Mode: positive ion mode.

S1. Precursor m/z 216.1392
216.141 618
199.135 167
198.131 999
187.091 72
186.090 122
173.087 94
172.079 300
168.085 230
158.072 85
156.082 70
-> Tentative formulas, best first: C11H22NOS+ (score 0.64, explains 56%). Top candidate: [M+H]+ of C11H21NOS. If C11H22NOS+: assigned ions: 198.131 C11H20NS+, 172.079 C8H14NOS+, 168.085 C9H14NS+. RT = 159 s

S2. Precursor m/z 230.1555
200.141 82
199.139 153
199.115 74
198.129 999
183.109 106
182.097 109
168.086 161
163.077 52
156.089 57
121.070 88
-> C15H20NO+; most likely C15H19NO as [M+H]+. No structure assigned. A better scan would help confirm this. RT = 199 s.
Annotated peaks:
200.141 C14H18N+ (loss of CH2O)
198.129 C14H16N+ (loss of CH4O)
182.097 C13H12N+ (loss of C2H8O)

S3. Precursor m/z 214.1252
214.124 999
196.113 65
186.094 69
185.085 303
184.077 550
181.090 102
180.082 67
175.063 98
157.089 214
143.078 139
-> Losses from the precursor: C2H4 to 186.094. RT = 218 s

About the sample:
Source given for the study: animalia
Acquired on: maXis
Preparation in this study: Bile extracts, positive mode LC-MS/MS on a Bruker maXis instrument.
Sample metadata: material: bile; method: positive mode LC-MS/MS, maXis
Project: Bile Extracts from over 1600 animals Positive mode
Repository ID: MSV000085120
